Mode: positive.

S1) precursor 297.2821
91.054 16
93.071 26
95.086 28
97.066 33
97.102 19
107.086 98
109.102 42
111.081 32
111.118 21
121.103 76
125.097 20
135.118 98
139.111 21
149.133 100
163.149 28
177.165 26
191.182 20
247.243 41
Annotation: Low-mass fragments fit 97.102 C7H13+, 97.066 C6H9O+, 95.086 C7H11+, 91.054 C7H7+. Possible markers: 91.054 (benzyl or tropylium). Eluted at 12.0 min.

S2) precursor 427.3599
107.089 25
131.086 24 C10H11+
147.116 24 C11H15+
149.097 29
149.134 23
159.117 31 C12H15+
163.147 24 C12H19+
165.092 100 C10H13O2+
173.130 28
175.149 33 C13H19+
177.166 41
187.147 41 C14H19+
189.164 51 C14H21+
191.107 23 C12H15O2+
201.165 68
215.179 33 C16H23+
229.199 44
409.353 29
Annotation: Ion formula probably C29H47O2+. This scan alone may not settle the call. Eluted at 12.2 min.

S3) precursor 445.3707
137.098 12
149.096 40 C10H13O+
150.098 11
163.110 18
165.092 100 C10H13O2+
166.094 26
177.093 19
178.092 9
191.107 24 C12H15O2+
192.113 10
201.170 11
203.109 11
205.123 20 C13H17O2+
215.144 8 C15H19O+
219.144 11
231.142 17
289.208 11
427.363 9
Annotation: Ion formula probably C29H49O3+. This scan alone may not settle the call. Eluted at 12.2 min.

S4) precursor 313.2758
91.054 14 C7H7+
95.086 26 C7H11+
105.071 18 C8H9+
107.085 20 C8H11+
109.102 49 C8H13+
119.086 20 C9H11+
123.117 33 C9H15+
133.102 28 C10H13+
141.127 100 C9H17O+
147.116 24 C11H15+
151.147 20 C11H19+
161.134 20
169.160 18
175.149 17
235.241 15 C17H31+ (loss of C2H6O3)
245.228 23 C18H29+ (loss of CH8O3)
253.254 32
263.239 16
Annotation: Ion C19H37O3+, likely [M+H]+ of C19H36O3; structure open. Class: Fatty Acyls. This scan alone may not settle the call. Eluted at 12.3 min.

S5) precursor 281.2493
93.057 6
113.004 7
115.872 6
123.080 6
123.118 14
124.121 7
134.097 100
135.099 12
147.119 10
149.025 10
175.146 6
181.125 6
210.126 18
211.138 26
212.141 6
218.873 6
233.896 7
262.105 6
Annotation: Ion formula probably C18H33O2+. The call may need more than this one scan. Some main peaks are unassigned, so the spectrum may be mixed. Eluted at 12.3 min.

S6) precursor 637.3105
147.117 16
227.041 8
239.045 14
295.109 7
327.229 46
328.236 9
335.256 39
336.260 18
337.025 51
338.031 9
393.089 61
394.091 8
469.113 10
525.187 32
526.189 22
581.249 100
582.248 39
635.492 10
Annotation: Neutral losses: C4H8 to 581.249. Low-mass fragments fit 147.117 C11H15+. Eluted at 12.3 min.

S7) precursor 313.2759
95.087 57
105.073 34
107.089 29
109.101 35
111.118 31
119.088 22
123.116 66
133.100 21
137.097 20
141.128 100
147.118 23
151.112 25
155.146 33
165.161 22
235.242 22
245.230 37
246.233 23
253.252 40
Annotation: Ion C19H37O3+, likely [M+H]+ of C19H36O3; structure open. Eluted at 12.3 min.

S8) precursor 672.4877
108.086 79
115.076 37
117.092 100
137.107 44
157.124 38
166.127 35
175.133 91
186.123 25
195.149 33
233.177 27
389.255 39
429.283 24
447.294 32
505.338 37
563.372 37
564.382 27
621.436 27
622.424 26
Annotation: Low-mass fragments fit 117.092 C6H13O2+, 115.076 C6H11O2+. Eluted at 13.0 min.

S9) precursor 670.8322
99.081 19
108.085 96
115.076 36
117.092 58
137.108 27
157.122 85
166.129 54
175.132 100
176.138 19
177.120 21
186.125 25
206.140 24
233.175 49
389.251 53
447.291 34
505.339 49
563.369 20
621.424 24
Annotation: Low-mass fragments fit 117.092 C6H13O2+, 115.076 C6H11O2+, 99.081 C6H11O+. Eluted at 13.0 min.

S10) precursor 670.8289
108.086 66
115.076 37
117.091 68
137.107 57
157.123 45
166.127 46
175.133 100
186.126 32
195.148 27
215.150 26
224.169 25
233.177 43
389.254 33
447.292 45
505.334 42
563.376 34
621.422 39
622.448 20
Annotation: Low-mass fragments fit 157.123 C9H17O2+, 137.107 C8H13N2+, 115.076 C6H11O2+. Eluted at 13.1 min.

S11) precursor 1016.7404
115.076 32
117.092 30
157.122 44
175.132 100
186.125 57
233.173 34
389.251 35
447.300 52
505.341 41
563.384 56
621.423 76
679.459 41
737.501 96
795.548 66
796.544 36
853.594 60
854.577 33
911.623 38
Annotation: Low-mass fragments fit 117.092 C6H13O2+. Eluted at 13.4 min.

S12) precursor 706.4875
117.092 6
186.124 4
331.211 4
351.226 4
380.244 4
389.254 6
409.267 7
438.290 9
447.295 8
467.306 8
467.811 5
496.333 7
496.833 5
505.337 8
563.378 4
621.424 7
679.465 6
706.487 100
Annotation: Low-mass fragments fit 117.092 C6H13O2+. Eluted at 13.9 min.

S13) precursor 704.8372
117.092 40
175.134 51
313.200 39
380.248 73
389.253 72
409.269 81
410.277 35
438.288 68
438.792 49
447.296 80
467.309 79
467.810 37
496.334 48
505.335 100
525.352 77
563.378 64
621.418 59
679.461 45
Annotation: Low-mass fragments fit 117.092 C6H13O2+. Eluted at 13.9 min.

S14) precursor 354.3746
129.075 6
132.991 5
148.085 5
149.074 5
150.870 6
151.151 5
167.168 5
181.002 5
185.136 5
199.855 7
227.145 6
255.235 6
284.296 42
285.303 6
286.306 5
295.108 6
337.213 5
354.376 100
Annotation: Ranked ion formulas (unconfirmed): C23H48NO+ (score 0.16, explains 27%). Eluted at 13.9 min.

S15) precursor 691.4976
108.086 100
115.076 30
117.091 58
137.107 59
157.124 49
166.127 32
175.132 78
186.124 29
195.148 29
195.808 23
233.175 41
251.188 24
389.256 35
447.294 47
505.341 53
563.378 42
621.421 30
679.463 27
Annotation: Low-mass fragments fit 115.076 C6H11O2+. Eluted at 14.0 min.

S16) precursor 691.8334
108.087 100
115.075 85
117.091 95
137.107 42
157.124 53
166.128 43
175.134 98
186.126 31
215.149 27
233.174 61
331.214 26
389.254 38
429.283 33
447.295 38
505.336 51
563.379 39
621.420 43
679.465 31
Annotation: Low-mass fragments fit 137.107 C8H13N2+. Eluted at 14.0 min.

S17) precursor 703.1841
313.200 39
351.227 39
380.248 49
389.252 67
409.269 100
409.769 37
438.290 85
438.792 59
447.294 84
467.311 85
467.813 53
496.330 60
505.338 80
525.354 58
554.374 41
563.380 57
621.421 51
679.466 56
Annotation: No confident match or formula. Eluted at 14.1 min.

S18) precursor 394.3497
106.067 1
133.090 1
134.097 21 C9H12N+
135.100 3
282.221 1
322.255 2
323.262 5
324.265 1
394.349 100 precursor
Annotation: Likely DODPA, CC(C)(C)CC(C)(C)c1ccc(Nc2ccc(C(C)(C)CC(C)(C)C)cc2)cc1 (C28H43N, [M+H]+). Eluted at 14.2 min.
Candidates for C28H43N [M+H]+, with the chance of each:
- DODPA, CC(C)(C)CC(C)(C)c1ccc(Nc2ccc(C(C)(C)CC(C)(C)C)cc2)cc1: 0.71
- CCCCCC(C)(C)c1ccc(Nc2ccc(C(C)(C)CCCCC)cc2)cc1: 0.12
- CCC(C)(C)C(C)(C)c1ccc(Nc2ccc(C(C)(C)C(C)(C)CC)cc2)cc1: 0.04
- something else: 0.13

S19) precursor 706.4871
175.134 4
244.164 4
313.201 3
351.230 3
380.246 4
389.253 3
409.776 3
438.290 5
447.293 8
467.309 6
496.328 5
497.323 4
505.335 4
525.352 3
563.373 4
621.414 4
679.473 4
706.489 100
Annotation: Neutral losses: HCN to 679.473. Eluted at 14.6 min.

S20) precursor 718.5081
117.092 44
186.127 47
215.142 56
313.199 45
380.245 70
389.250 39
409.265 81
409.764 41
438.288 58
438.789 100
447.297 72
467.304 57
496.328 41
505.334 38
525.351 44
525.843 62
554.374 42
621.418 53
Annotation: Low-mass fragments fit 117.092 C6H13O2+. Eluted at 14.6 min.

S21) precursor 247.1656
107.060 12 C6H7N2+
124.087 100 C6H10N3+
125.088 7
148.087 49 C8H10N3+ (loss of C4H9N3)
149.089 2
165.112 16 C8H13N4+ (loss of C4H6N2)
189.112 2
Annotation: Ion formula probably C12H19N6+. Eluted at 16.2 min.

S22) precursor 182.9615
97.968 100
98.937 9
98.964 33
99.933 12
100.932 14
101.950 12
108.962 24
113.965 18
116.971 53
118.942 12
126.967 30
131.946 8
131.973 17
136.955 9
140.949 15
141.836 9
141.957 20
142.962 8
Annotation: Likely inorganic or metal-containing ion. This scan alone may not settle the call. Eluted at 16.4 min.

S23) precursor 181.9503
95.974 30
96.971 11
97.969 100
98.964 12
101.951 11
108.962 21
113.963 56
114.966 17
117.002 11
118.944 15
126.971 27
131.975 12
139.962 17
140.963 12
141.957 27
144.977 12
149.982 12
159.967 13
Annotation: Likely inorganic or metal-containing ion. This scan alone may not settle the call. Eluted at 16.5 min.

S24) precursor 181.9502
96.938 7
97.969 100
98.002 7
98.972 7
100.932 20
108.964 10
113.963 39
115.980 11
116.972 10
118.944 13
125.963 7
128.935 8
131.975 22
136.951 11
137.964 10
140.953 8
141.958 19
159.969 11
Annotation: Likely inorganic or metal-containing ion. Eluted at 16.6 min.

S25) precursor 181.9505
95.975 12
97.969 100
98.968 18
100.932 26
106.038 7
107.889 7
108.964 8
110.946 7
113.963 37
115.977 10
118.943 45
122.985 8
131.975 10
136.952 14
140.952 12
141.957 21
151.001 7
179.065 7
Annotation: Likely inorganic or metal-containing ion. Eluted at 16.6 min.

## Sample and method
Organisms in the study include: Homo sapiens, Rattus norvegicus
Mass spectrometer: maXis
Preparation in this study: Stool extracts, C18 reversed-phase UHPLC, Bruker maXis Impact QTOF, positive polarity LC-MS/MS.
Material: stool
Method: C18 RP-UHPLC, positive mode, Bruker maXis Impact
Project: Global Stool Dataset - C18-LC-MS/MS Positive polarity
Keywords: Stool
